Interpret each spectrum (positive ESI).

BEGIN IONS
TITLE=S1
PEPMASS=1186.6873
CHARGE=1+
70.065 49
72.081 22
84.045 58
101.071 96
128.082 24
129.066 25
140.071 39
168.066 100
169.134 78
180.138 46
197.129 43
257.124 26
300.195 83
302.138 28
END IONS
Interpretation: Fragments with one fitting formula: 169.134 C9H17N2O+, 168.066 C8H10NO3+, 140.071 C7H10NO2+, 129.066 C5H9N2O2+, 128.082 C5H10N3O+, 101.071 C4H9N2O+, 84.045 C4H6NO+, 72.081 C4H10N+, 70.065 C4H8N+. Retention time: 4.1 min.

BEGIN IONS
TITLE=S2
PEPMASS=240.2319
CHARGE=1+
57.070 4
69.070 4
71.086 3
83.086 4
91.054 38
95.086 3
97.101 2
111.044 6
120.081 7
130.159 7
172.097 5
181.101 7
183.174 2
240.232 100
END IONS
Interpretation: Tentative composition C15H30NO+. Retention time: 4.3 min.
Ranked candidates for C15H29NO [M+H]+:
  Cyclopentadecanone Oxime, ON=C1CCCCCCCCCCCCCC1 0.07
  5-(2,4-dimethylpentyl)-5-(2-methylpropyl)pyrrolidin-2-one, CC(C)CC(C)CC1(CC(C)C)CCC(=O)N1 0.04
  not listed 0.89
Peaks:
  m/z 240.232 C15H30NO+ (precursor)
  m/z 183.174 C12H23O+ (loss of C3H7N)
  m/z 130.159 C8H20N+
  m/z 97.101 C7H13+
  m/z 95.086 C7H11+
  m/z 91.054 C7H7+
  m/z 83.086 C6H11+
  m/z 71.086 C5H11+
  m/z 69.070 C5H9+
  m/z 57.070 C4H9+

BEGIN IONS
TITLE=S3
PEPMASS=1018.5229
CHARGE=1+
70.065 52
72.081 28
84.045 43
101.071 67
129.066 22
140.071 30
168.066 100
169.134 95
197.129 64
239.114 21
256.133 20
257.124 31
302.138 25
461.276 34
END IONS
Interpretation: Fragments with one fitting formula: 169.134 C9H17N2O+, 168.066 C8H10NO3+, 140.071 C7H10NO2+, 129.066 C5H9N2O2+, 101.071 C4H9N2O+, 84.045 C4H6NO+, 72.081 C4H10N+, 70.065 C4H8N+. Retention time: 3.9 min.

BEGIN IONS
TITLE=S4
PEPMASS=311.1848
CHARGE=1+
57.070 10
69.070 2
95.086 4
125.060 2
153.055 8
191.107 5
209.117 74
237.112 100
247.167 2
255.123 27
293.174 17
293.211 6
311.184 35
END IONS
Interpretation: Ion C17H27O5+, likely [M+H]+ of C17H26O5; structure open. Retention time: 4.5 min.
Peaks:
  m/z 311.184 C17H27O5+ (precursor)
  m/z 293.174 C17H25O4+ (loss of H2O)
  m/z 255.123 C13H19O5+ (loss of C4H8)
  m/z 237.112 C13H17O4+ (loss of C4H10O)
  m/z 209.117 C12H17O3+
  m/z 191.107 C12H15O2+
  m/z 153.055 C8H9O3+
  m/z 95.086 C7H11+
  m/z 57.070 C4H9+

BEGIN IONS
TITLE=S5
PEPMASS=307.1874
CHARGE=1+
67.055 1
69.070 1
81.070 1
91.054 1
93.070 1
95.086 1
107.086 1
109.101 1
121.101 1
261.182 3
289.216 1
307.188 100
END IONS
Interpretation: Tentative composition C16H28NaO4+. Retention time: 5.0 min.
Ranked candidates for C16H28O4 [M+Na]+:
  Juvenile hormone III diol, COC(=O)C=C(C)CCC=C(C)CCC(O)C(C)(C)O 0.11
  Koninginin A, CCCCCCC1OC23OC1CCC2C(O)CCC3O 0.04
  not listed 0.85
Peaks:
  m/z 307.188 C16H28NaO4+ (precursor)
  m/z 261.182 C15H26NaO2+ (loss of CH2O2)
  m/z 121.101 C9H13+
  m/z 109.101 C8H13+
  m/z 107.086 C8H11+
  m/z 95.086 C7H11+
  m/z 93.070 C7H9+
  m/z 91.054 C7H7+
  m/z 81.070 C6H9+
  m/z 69.070 C5H9+
  m/z 67.055 C5H7+

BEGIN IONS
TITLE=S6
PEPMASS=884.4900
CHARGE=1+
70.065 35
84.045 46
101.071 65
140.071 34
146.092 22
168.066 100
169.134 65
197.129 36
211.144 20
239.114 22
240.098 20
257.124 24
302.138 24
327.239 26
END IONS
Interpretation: Fragments with one fitting formula: 169.134 C9H17N2O+, 168.066 C8H10NO3+, 146.092 C5H12N3O2+, 140.071 C7H10NO2+, 101.071 C4H9N2O+, 84.045 C4H6NO+, 70.065 C4H8N+. Retention time: 3.6 min.

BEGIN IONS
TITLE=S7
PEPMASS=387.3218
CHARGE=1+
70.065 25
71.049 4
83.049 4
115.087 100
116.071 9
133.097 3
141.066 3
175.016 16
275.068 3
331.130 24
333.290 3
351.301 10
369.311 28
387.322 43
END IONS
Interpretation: Tentatively 3-hydroxyhexadecanoyl ornithine, CCCCCCCCCCCCCC(O)CC(=O)NC(CCCN)C(=O)O or a related isomer (C21H42N2O4, [M+H]+). Retention time: 4.7 min.
Ranked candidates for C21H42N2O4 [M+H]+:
  3-hydroxyhexadecanoyl ornithine, CCCCCCCCCCCCCC(O)CC(=O)NC(CCCN)C(=O)O 0.55
  not listed 0.45
Peaks:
  m/z 387.322 C21H43N2O4+ (precursor)
  m/z 369.311 C21H41N2O3+ (loss of H2O)
  m/z 351.301 C21H39N2O2+ (loss of 2 H2O)
  m/z 116.071 C5H10NO2+
  m/z 115.087 C5H11N2O+
  m/z 83.049 C5H7O+
  m/z 70.065 C4H8N+

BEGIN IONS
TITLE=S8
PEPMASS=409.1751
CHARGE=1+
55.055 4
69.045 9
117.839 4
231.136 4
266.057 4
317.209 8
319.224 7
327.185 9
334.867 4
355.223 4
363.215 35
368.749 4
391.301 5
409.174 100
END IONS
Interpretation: Tentative composition C21H26N2NaO5+. Another ion of the same compound would help confirm this. Retention time: 4.8 min.

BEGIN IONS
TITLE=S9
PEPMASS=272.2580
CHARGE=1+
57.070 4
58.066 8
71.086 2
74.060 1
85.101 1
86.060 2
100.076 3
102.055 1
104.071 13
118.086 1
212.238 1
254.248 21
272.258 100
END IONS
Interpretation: Tentatively 2-(Dodecyldimethylammonio)acetate, CCCCCCCCCCCC[N+](C)(C)CC(=O)[O-] or a related isomer (C16H33NO2, [M+H]+). Retention time: 4.4 min.
Ranked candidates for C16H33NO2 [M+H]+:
  2-(Dodecyldimethylammonio)acetate, CCCCCCCCCCCC[N+](C)(C)CC(=O)[O-] 0.68
  not listed 0.32
Peaks:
  m/z 272.258 C16H34NO2+ (precursor)
  m/z 254.248 C16H32NO+ (loss of H2O)
  m/z 118.086 C5H12NO2+
  m/z 104.071 C4H10NO2+
  m/z 100.076 C5H10NO+
  m/z 86.060 C4H8NO+
  m/z 85.101 C6H13+
  m/z 71.086 C5H11+
  m/z 58.066 C3H8N+
  m/z 57.070 C4H9+

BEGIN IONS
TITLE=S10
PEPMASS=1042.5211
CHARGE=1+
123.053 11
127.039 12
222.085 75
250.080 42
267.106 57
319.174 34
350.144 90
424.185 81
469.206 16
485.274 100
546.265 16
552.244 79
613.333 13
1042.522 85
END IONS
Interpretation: Fragments with one fitting formula: 127.039 C6H7O3+. Retention time: 3.6 min.

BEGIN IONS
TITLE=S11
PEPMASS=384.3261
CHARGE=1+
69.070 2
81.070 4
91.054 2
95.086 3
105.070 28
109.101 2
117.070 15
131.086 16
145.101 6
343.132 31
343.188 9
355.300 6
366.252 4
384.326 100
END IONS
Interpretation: Fragments with one fitting formula: 145.101 C11H13+, 131.086 C10H11+, 117.070 C9H9+, 109.101 C8H13+, 105.070 C8H9+, 95.086 C7H11+, 91.054 C7H7+, 81.070 C6H9+, 69.070 C5H9+. Retention time: 4.8 min.

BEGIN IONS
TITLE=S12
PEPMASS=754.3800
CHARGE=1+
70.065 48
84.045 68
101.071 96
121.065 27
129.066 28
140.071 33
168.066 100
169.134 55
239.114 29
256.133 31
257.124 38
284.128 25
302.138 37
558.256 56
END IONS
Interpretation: Fragments with one fitting formula: 169.134 C9H17N2O+, 168.066 C8H10NO3+, 140.071 C7H10NO2+, 129.066 C5H9N2O2+, 121.065 C8H9O+, 101.071 C4H9N2O+, 84.045 C4H6NO+, 70.065 C4H8N+. Retention time: 3.8 min.

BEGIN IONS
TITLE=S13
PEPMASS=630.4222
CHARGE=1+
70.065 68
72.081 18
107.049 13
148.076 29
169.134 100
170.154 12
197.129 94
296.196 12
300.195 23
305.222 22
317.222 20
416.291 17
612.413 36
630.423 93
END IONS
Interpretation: Ion C34H56N5O6+, likely [M+H]+ of C34H55N5O6; structure open. Retention time: 4.7 min.
Peaks:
  m/z 630.423 C34H56N5O6+ (precursor)
  m/z 612.413 C34H54N5O5+ (loss of H2O)
  m/z 416.291 C24H38N3O3+
  m/z 317.222 C19H29N2O2+
  m/z 305.222 C18H29N2O2+
  m/z 300.195 C19H26NO2+
  m/z 296.196 C15H26N3O3+
  m/z 197.129 C10H17N2O2+
  m/z 170.154 C10H20NO+
  m/z 169.134 C9H17N2O+
  m/z 148.076 C9H10NO+
  m/z 107.049 C7H7O+
  m/z 72.081 C4H10N+
  m/z 70.065 C4H8N+

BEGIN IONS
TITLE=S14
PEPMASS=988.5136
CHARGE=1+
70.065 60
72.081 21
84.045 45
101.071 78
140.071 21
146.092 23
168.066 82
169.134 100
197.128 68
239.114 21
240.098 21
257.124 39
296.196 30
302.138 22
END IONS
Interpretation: Fragments with one fitting formula: 169.134 C9H17N2O+, 168.066 C8H10NO3+, 146.092 C5H12N3O2+, 140.071 C7H10NO2+, 101.071 C4H9N2O+, 84.045 C4H6NO+, 72.081 C4H10N+, 70.065 C4H8N+. Retention time: 3.7 min.

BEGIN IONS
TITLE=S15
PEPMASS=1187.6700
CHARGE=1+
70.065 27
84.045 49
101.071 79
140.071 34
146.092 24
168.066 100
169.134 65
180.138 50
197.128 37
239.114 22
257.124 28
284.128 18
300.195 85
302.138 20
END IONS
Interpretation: Fragments with one fitting formula: 169.134 C9H17N2O+, 168.066 C8H10NO3+, 146.092 C5H12N3O2+, 140.071 C7H10NO2+, 101.071 C4H9N2O+, 84.045 C4H6NO+, 70.065 C4H8N+. Retention time: 4.6 min.

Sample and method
Sample origin: Methylobacter tundripaludum
MS platform: Q-Exactive
Preparation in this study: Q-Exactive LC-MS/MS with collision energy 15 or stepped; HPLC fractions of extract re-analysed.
Method: stepped collision energy
Data set: Methylobacter Natural Product Discovery
